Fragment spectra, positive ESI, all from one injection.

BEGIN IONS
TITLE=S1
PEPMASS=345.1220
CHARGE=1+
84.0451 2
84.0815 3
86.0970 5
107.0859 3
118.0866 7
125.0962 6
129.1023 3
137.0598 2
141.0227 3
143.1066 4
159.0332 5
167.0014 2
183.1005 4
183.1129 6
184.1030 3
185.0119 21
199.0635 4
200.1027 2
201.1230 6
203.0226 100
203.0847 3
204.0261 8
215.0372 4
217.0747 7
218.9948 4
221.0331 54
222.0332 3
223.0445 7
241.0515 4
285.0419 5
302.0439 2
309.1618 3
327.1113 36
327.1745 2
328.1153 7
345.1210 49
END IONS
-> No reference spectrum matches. Ranked ion formulas (unconfirmed): C13H21N4O5S+ (score 0.11, explains 88%). Precursor loses H2O to 327.1113. Fragments with one fitting formula: 118.0866 C5H12NO2+, 86.0970 C5H12N+. RT 1.0 min.

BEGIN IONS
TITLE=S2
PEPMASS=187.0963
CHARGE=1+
79.0548 5 C6H7+
81.0705 54 C6H9+
82.0658 7
82.0736 4
83.0861 17 C6H11+
85.0653 10 C5H9O+
86.0605 5
86.0970 9
88.0221 4
95.0497 6 C6H7O+
95.0860 13 C7H11+
97.0652 7 C6H9O+
98.0968 26
99.0445 3
99.0808 29 C6H11O+
100.0761 4
109.0651 27 C7H9O+
111.0443 6 C6H7O2+
111.0807 3
113.0599 6 C6H9O2+
114.0554 3
123.0806 21
126.0915 100
127.0755 27 C7H11O2+
127.0948 10
128.0707 13
128.1069 3
132.1018 5
141.0909 61 C8H13O2+
142.0946 7
143.1179 4
144.1019 15
151.0753 9 C9H11O2+
164.9845 3
169.0856 16 C9H13O3+
187.0961 10 precursor
END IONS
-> Likely formula C9H14O4 ([M+H]+, ion C9H15O4+). RT 0.9 min.

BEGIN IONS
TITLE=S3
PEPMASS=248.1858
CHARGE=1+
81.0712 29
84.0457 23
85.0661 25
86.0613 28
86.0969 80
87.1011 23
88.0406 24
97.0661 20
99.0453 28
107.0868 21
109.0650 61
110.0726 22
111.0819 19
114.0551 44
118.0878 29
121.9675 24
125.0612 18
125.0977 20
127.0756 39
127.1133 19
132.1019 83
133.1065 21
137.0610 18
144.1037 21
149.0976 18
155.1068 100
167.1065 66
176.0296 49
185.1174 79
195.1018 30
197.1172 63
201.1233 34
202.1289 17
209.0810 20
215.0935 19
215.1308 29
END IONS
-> Best ion formula, uncertain: C12H26NO4+. RT 0.8 min.

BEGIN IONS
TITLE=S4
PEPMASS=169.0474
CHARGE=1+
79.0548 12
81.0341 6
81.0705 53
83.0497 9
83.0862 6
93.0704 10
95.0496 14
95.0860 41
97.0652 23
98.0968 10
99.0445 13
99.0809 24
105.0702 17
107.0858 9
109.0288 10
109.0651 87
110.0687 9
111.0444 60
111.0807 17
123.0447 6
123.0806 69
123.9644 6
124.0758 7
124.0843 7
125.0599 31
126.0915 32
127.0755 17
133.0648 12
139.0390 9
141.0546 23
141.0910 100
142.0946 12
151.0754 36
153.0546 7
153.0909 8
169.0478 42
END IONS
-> Best ion formula, uncertain: C6H10NaO4+. This spectrum alone may not be enough to confirm it. Some main peaks are unassigned, so the spectrum may be mixed. RT 0.9 min.

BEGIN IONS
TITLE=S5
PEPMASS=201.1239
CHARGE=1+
81.0705 19 C6H9+
84.0450 6 C4H6NO+
84.0814 6 C5H10N+
85.0402 12 C3H5N2O+
86.0606 38 C4H8NO+
86.0970 6 C5H12N+
87.0446 21 C4H7O2+
95.0495 7 C6H7O+
95.0860 21 C7H11+
97.0652 9 C6H9O+
98.0602 6 C5H8NO+
99.0445 22 C5H7O2+
99.0809 5 C6H11O+
107.0858 5 C8H11+
109.0651 8 C7H9O+
116.1072 10 C6H14NO+
118.0465 11
123.0805 9
125.0598 19 C7H9O2+
125.0963 8 C8H13O+
136.0756 6 C8H10NO+
139.0753 8 C8H11O2+
140.1069 11 C8H14NO+
141.0910 91 C8H13O2+
142.0950 9
162.0800 6
164.0701 11
167.0702 9
171.0853 28
180.0907 6
184.0970 7 C9H14NO3+
184.1331 65
185.0117 6
185.0807 10
199.0639 9
201.1234 100 precursor
END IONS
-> Best ion formula, uncertain: C9H17N2O3+. RT 1.0 min.

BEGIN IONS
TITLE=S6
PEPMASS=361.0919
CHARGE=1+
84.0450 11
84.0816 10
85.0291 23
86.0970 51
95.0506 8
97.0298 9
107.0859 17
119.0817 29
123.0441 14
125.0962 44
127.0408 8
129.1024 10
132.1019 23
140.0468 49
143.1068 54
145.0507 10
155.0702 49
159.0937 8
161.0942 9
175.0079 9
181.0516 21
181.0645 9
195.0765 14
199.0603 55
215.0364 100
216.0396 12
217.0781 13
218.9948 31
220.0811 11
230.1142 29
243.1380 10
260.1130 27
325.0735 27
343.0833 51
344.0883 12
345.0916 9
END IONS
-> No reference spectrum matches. No confident formula. Precursor loses H2O to 343.0833. Fragments with one fitting formula: 119.0817 C4H11N2O2+, 107.0859 C8H11+, 86.0970 C5H12N+, 85.0291 C4H5O2+, 84.0816 C5H10N+, 84.0450 C4H6NO+. RT 1.0 min.

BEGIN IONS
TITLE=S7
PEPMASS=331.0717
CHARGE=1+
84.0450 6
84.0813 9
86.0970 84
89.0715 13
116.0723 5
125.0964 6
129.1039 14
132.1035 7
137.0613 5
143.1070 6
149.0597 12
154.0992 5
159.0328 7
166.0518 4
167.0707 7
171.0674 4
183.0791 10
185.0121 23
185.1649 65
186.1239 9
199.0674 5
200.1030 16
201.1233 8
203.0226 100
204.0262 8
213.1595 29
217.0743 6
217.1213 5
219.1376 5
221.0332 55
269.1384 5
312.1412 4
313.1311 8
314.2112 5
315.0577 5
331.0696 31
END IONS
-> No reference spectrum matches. No confident formula. Fragments with one fitting formula: 143.1070 C8H15O2+, 125.0964 C8H13O+, 89.0715 C3H9N2O+, 86.0970 C5H12N+, 84.0813 C5H10N+, 84.0450 C4H6NO+. RT 0.9 min.

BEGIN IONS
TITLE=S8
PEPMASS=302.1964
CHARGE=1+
81.0704 6 C6H9+
84.0449 1
84.0814 5 C5H10N+
86.0969 9 C5H12N+
95.0860 1
102.0917 100 C5H12NO+
103.0950 6
110.0716 2
123.0441 2
123.1170 27 C9H15+
124.1203 3
128.1071 4
129.1023 4
132.1020 1
137.0600 1
139.0388 1
141.0544 2
143.1180 1
147.0442 1
151.0389 7 C8H7O3+
158.1171 2
159.1127 7
165.0545 1
184.1694 2
185.1280 2
185.1643 4
187.1078 3
189.1234 1
213.1597 2
215.0550 1
240.1351 1
286.1758 7
302.1958 71 precursor
END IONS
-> [M+H]+ of C15H27NO5; best candidate, uncertain: CC1(C)CC(OC(=O)CCC(=O)O)CC(C)(C)N1CCO. RT 0.9 min.
Ranked candidates for C15H27NO5 [M+H]+: CC1(C)CC(OC(=O)CCC(=O)O)CC(C)(C)N1CCO, p=0.70; none of these, p=0.30

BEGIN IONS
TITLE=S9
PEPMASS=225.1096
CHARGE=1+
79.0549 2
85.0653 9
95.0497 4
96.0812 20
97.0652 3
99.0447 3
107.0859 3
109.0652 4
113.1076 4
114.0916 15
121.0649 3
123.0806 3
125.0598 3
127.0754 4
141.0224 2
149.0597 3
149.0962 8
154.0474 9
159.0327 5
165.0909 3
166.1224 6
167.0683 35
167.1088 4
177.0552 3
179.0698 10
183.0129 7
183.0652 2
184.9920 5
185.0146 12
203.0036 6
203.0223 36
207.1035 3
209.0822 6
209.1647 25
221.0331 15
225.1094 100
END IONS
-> Best ion formula, uncertain: C10H18NaO4+. RT 0.9 min.

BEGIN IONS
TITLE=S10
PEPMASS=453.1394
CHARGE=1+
85.0297 2
97.0296 1
119.0503 1
123.0442 49 C7H7O2+
124.0476 4
139.0390 100 C7H7O3+
140.0423 9
147.0440 14 C9H7O2+
148.0492 2
151.0388 4
161.0620 2
163.0413 3
165.0546 21 C9H9O3+
166.0578 3
167.0708 1
169.0514 2
179.0728 2
181.0524 2
189.0567 1
207.0648 6 C11H11O4+
226.0726 2
249.0792 2
249.1574 9
250.1638 2
251.1000 8
273.0799 3
291.0858 32 C15H15O6+
292.0890 6
447.3541 1
END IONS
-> [M+H]+ of C21H24O11; a weak lead is Catechin 7-O-glucopyranoside, OCC1OC(Oc2cc(O)c3c(c2)OC(c2ccc(O)c(O)c2)C(O)C3)C(O)C(O)C1O or something close to it. Likely class: Flavonoids. RT 0.9 min.
Ranked candidates for C21H24O11 [M+H]+: Catechin 7-O-glucopyranoside, OCC1OC(Oc2cc(O)c3c(c2)OC(c2ccc(O)c(O)c2)C(O)C3)C(O)C(O)C1O, p=0.50; Catechin-5-O-glucoside, OCC1OC(Oc2cc(O)cc3c2CC(O)C(c2ccc(O)c(O)c2)O3)C(O)C(O)C1O, p=0.17; Catechin 4'-O-glucopyranoside, OCC1OC(Oc2ccc(C3Oc4cc(O)cc(O)c4CC3O)cc2O)C(O)C(O)C1O, p=0.07; Catechin 3'-glucoside, OCC1OC(Oc2cc(C3Oc4cc(O)cc(O)c4CC3O)ccc2O)C(O)C(O)C1O, p=0.05; none of these, p=0.21

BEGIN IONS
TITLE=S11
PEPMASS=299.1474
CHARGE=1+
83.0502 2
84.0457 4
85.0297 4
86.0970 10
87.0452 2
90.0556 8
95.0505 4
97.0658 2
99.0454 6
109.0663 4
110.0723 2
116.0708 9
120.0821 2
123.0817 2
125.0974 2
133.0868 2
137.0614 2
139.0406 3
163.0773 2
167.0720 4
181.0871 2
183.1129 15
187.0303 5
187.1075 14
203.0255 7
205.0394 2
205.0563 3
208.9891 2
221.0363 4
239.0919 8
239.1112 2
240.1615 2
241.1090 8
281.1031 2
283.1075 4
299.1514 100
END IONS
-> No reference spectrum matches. No confident formula. Fragments with one fitting formula: 133.0868 C6H13O3+, 116.0708 C5H10NO2+, 97.0658 C6H9O+, 90.0556 C3H8NO2+, 86.0970 C5H12N+, 83.0502 C5H7O+. RT 0.9 min.

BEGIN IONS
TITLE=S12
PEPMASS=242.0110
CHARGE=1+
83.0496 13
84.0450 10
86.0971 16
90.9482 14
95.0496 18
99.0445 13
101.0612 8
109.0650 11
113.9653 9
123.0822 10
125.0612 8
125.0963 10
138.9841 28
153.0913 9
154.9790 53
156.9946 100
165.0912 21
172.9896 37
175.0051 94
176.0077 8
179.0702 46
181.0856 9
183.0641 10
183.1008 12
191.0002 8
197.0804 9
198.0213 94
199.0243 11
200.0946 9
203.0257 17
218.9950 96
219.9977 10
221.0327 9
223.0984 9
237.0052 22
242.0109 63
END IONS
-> Probably not a sample metabolite as such: iron adduct ion, FeC8H12NO4+. RT 0.9 min.

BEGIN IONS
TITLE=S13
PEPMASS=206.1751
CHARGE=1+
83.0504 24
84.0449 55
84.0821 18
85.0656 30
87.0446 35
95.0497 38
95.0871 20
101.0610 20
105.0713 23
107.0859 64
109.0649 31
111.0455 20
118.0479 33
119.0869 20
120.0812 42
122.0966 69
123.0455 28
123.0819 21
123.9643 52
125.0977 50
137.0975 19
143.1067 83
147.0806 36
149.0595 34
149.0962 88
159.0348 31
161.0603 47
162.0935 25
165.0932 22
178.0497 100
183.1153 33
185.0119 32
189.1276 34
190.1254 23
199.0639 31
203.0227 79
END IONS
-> Best ion formula, uncertain: C10H24NO3+. Some main peaks are unassigned, so the spectrum may be mixed. RT 0.9 min.

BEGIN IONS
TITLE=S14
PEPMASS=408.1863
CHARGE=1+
84.0821 1
85.0290 2
86.0978 2
118.0879 1
120.0810 3
129.1039 2
136.0757 5
167.0702 100 C9H11O3+
168.0735 10
181.0881 3
193.0857 5 C11H13O3+
208.9900 1
211.0963 18 C11H15O4+
212.1000 3
229.1107 11 C14H15NO2+•
230.1142 1
249.1625 2
303.0901 1
END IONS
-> [M+NH4]+ of C17H26O10; a weak lead is COc1cc(CC(O)CO)cc(OC)c1OC1OC(CO)C(O)C(O)C1O or something close to it. RT 0.9 min.
Ranked candidates for C17H26O10 [M+NH4]+: COc1cc(CC(O)CO)cc(OC)c1OC1OC(CO)C(O)C(O)C1O, p=0.53; Todatriol glucoside, COc1cc(CC(O)COC2OC(CO)C(O)C(O)C2O)cc(O)c1OC, p=0.10; COc1cc(CC(O)COC2OC(CO)C(O)C(O)C2O)cc(OC)c1O, p=0.06; none of these, p=0.31

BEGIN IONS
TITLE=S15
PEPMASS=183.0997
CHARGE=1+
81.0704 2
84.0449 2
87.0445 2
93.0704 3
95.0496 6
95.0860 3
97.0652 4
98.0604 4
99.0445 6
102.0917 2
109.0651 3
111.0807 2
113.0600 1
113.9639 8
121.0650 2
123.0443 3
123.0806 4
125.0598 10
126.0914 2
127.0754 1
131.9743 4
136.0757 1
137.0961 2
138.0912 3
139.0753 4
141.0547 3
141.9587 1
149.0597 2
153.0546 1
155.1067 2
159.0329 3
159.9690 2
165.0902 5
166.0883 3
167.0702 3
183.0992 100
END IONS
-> Ion formula C6H11N6O+; adduct and structure open. Possibly formed in the source. RT 0.9 min.

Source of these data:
Organism: Homo sapiens
Instrument: Q Exactive
Material: skin swab
Project: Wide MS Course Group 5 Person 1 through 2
